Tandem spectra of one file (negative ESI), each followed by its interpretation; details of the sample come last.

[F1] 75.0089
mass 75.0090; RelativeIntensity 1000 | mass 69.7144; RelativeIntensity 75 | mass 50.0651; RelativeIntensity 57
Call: Ion formula probably C2H3O3-. Possibly formed in the source. Observed at 12.7 min. Energy setting: 53.

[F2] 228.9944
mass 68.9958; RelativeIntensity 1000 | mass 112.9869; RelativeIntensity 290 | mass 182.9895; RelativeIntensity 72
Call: Fragments: 182.9895 C3HF6O2-, 68.9958 CF3-. Ion formula probably C4H3F6O4-. Estimated probability 0.84. Observed at 12.8 min. Energy setting: 53.

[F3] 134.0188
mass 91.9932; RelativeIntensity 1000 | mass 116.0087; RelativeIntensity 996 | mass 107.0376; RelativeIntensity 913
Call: Ion formula probably C5HN4O-. What was isolated is the M+1 isotope of that ion. Observed at 12.8 min. Energy setting: 53.

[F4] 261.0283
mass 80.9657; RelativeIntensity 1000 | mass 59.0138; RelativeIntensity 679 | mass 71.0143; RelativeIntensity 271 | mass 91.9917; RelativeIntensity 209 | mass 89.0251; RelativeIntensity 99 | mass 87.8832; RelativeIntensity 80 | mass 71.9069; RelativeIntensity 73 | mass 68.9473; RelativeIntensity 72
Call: Mass differences fit C6H12O6 to 80.9657. Candidate ion formulas, none certain: C6H13O9S- 0.88. If right, neutral C6H14O9S, [M-H]-. Assuming C6H13O9S-: fragment formulas: 80.9657 HO3S-, 59.0138 C2H3O2-. Observed at 12.8 min. Energy setting: 53.

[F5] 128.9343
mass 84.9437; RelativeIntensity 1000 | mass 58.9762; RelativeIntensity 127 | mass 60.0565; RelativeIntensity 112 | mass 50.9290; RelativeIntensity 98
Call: Reads as inorganic or metal-containing ion. Estimated probability 0.65. Observed at 12.8 min. Energy setting: 53.

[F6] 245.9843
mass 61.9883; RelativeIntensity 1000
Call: Candidate ion formulas, none certain: C4H9NO7PS- 0.66. Observed at 12.9 min. Energy setting: 53.

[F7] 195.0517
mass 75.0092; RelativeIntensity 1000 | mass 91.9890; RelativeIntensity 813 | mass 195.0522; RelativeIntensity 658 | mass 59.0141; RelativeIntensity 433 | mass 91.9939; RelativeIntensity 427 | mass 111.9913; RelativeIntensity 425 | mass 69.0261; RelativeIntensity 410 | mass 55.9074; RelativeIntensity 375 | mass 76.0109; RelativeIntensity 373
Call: Ion formula probably C6H11O7-. This scan alone may not settle the call. Observed at 12.9 min. Energy setting: 53.

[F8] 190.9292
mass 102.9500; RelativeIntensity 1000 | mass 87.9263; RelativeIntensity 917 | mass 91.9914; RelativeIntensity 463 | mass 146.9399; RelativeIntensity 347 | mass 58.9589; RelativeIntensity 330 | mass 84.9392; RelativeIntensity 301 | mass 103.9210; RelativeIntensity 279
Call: Reads as inorganic or metal-containing ion. Estimated probability 0.80. Observed at 12.9 min. Energy setting: 53.

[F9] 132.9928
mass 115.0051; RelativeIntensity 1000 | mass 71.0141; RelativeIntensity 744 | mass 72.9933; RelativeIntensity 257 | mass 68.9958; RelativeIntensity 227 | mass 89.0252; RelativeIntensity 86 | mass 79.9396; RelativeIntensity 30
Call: By mass alone: 71.0141 C3H3O2-. The spectrum may be mixed. Observed at 12.9 min. Energy setting: 53.

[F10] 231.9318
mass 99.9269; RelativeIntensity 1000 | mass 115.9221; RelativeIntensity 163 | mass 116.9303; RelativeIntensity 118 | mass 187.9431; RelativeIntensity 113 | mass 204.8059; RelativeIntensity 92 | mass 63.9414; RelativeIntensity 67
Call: Reads as inorganic or metal-containing ion. Estimated probability 0.80. Observed at 13.0 min. Energy setting: 53.

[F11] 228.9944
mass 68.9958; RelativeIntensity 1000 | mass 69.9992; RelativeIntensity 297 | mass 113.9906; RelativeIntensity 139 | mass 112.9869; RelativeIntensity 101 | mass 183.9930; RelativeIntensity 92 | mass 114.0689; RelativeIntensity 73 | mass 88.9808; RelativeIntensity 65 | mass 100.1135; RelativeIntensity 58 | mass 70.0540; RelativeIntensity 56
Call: Ion formula probably C4H3F6O4-. This scan alone may not settle the call. Estimated probability 0.82. Observed at 13.0 min. Energy setting: 53.

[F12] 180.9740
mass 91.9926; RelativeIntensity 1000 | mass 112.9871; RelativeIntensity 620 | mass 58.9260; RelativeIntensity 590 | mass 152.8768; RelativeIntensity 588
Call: Reads as inorganic or metal-containing ion. Estimated probability 0.65. Observed at 13.0 min. Energy setting: 53.

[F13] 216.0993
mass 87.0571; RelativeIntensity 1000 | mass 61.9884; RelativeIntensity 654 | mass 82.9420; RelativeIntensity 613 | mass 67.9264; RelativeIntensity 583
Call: Mass differences fit C5H7NO3 to 87.0571. Ion formula probably C8H14N3O4-. Estimated probability 0.51. Observed at 13.0 min. Energy setting: 53.

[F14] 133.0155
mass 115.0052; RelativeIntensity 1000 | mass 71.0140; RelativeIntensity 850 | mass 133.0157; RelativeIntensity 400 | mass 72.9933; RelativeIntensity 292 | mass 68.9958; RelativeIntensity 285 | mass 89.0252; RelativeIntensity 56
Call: Ion formula probably C5HN4O-. This scan alone may not settle the call. Observed at 13.1 min. Energy setting: 53.

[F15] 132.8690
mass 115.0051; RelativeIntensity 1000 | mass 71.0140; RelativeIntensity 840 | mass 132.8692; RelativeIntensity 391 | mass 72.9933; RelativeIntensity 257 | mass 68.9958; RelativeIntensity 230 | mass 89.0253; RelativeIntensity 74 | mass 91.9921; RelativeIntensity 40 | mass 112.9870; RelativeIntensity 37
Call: Not annotated. The spectrum may be mixed. Observed at 13.1 min. Energy setting: 53.

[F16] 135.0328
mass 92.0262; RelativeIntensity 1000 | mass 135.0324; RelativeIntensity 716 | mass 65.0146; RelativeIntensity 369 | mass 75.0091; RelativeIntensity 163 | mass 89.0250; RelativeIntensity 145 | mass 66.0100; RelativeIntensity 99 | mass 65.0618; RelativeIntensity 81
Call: Mass differences fit HNCO to 92.0262. The spectrum may be mixed. Observed at 13.1 min. Energy setting: 53.

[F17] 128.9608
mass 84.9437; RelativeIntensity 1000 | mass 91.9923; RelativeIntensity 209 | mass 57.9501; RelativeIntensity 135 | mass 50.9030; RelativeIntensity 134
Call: Reads as inorganic or metal-containing ion. This scan alone may not settle the call. Estimated probability 0.78. The spectrum may be mixed. Observed at 13.1 min. Energy setting: 53.

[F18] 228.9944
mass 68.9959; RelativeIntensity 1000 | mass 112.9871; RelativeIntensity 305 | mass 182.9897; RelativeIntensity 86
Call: Assigned ions: 182.9897 C3HF6O2-, 68.9959 CF3-. Ion formula probably C4H3F6O4-. Estimated probability 0.84. Observed at 13.1 min. Energy setting: 53.

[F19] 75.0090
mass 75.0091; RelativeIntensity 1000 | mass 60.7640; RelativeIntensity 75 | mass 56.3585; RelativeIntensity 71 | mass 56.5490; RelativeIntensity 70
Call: The ion is C2H3O3-. This scan alone may not settle the call. Observed at 13.1 min. Energy setting: 53.

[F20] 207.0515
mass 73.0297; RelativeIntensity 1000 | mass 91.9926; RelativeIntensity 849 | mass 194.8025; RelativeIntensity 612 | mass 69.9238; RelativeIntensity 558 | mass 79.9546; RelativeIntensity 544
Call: Ion formula probably C7H11O7-. This scan alone may not settle the call. Some main peaks are unassigned, so the spectrum may be mixed. Observed at 13.1 min. Energy setting: 53.

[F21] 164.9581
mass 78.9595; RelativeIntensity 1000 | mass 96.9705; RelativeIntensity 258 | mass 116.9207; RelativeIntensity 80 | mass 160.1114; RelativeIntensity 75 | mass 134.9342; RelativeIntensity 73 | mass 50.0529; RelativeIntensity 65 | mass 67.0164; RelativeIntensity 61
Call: Reads as inorganic or metal-containing ion. Estimated probability 0.65. Observed at 13.1 min. Energy setting: 53.

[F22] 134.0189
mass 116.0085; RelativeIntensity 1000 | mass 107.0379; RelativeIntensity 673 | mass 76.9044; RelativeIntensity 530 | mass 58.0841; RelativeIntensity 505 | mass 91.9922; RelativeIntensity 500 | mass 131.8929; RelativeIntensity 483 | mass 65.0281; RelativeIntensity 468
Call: Ion formula probably C5HN4O-. What was isolated is the M+1 isotope of that ion. Observed at 13.2 min. Energy setting: 53.

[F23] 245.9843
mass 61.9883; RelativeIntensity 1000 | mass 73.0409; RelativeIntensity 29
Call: Candidate ion formulas, none certain: C4H9NO7PS- 0.27. Observed at 13.2 min. Energy setting: 53.

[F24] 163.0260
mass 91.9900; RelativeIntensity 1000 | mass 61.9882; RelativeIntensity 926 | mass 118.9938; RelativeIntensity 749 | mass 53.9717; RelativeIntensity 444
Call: Ion formula probably C6H3N4O2-. Some main peaks are unassigned, so the spectrum may be mixed. The spectrum may be mixed. Observed at 13.3 min. Energy setting: 53.

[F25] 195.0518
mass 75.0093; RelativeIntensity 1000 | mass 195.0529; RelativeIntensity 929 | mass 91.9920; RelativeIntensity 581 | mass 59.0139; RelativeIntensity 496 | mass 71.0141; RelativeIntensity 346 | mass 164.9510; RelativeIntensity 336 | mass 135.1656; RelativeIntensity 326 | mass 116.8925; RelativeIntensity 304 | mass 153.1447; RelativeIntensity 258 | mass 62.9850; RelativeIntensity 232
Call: By mass alone: 75.0093 C2H3O3-, 71.0141 C3H3O2-, 59.0139 C2H3O2-. Observed at 13.3 min. Energy setting: 53.

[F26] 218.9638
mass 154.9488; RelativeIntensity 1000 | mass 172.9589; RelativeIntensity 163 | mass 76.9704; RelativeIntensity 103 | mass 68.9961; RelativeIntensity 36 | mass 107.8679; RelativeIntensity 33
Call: Mass differences fit CH2O2 to 172.9589, CH2O2 + H2O to 154.9488. Observed at 13.3 min. Energy setting: 53.

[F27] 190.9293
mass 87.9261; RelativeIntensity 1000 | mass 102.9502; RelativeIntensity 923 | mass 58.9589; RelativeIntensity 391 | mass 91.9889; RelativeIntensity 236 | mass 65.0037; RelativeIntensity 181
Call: Reads as inorganic or metal-containing ion. Estimated probability 0.80. Observed at 13.3 min. Energy setting: 53.

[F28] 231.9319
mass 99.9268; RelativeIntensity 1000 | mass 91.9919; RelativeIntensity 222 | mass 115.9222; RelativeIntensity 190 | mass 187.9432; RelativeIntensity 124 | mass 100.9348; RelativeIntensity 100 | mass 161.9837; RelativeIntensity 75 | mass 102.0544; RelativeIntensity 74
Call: Reads as inorganic or metal-containing ion. Estimated probability 0.80. Observed at 13.3 min. Energy setting: 53.

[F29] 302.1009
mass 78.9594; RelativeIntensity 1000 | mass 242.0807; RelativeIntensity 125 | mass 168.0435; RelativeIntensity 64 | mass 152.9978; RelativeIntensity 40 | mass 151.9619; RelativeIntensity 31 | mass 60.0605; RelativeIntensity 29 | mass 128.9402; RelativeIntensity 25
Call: Mass differences fit C2H4O2 to 242.0807. Fragments: 242.0807 C7H17NO6P-, 78.9594 O3P-. Tentatively Glycero-3-phosphocholine, C[N+](C)(C)CCOP(=O)([O-])OCC(O)CO (C8H20NO6P, [M+HCOO]-). Estimated probability 0.65. Observed at 13.4 min. Energy setting: 53.
Structure candidates, most likely first: Glycero-3-phosphocholine, C[N+](C)(C)CCOP(=O)([O-])OCC(O)CO as [M+HCOO]- (0.65); CN(C)CCOP(=O)(O)OCC(O)CO as [M+CH3COO]- (0.04); beta-glycerylphosphocholine, C[N+](C)(C)CCOP(=O)([O-])OC(CO)CO as [M+HCOO]- (0.03); none of these (0.28)

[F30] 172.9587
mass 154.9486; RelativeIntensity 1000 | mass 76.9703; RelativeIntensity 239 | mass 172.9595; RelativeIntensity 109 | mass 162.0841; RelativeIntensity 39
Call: Mass differences fit H2O to 154.9486. Main product ions: 154.9486 C2H3O4S2-, 76.9703 CHO2S-. Ion formula probably C2H5O5S2-. Estimated probability 0.68. Observed at 13.4 min. Energy setting: 53.

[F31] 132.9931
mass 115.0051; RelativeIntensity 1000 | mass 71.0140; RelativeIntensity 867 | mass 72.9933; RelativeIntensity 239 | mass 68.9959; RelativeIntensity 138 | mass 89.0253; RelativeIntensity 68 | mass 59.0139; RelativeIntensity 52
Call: By mass alone: 71.0140 C3H3O2-, 59.0139 C2H3O2-. The spectrum may be mixed. Observed at 13.4 min. Energy setting: 53.

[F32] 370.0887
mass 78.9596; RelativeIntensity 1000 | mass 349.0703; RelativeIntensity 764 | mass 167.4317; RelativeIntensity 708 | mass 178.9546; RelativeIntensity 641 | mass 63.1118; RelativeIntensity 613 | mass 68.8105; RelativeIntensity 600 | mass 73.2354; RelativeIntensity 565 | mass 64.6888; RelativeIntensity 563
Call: Ion formula probably C10H22NNaO10P-. This ion alone may not settle the call. Some main peaks are unassigned, so the spectrum may be mixed. Observed at 13.4 min. Energy setting: 53.

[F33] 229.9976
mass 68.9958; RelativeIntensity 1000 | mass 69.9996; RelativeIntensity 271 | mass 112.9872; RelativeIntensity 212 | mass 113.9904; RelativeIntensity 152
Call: Ion formula probably C4H3F6O4-. What was isolated is the M+1 isotope of that ion. Estimated probability 0.82. Observed at 13.4 min. Energy setting: 53.

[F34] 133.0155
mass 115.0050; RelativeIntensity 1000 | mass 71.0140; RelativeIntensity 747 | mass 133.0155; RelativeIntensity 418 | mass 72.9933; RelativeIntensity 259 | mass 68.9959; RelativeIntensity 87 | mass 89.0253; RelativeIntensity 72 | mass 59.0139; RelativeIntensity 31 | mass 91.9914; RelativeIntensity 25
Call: Ion formula probably C5HN4O-. This scan alone may not settle the call. Observed at 13.5 min. Energy setting: 53.

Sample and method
MS platform: Thermo Q Exactive Orbitrap
Preparation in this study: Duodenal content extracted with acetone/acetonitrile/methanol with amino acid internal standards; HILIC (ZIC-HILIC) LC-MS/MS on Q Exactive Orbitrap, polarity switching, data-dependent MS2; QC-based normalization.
Run type: pooled QC
Run details: material: Duodenum; chromatography: HILIC; Merck SeQuant ZIC-HILIC (150 x 2.1 mm, 5 µm)
Title: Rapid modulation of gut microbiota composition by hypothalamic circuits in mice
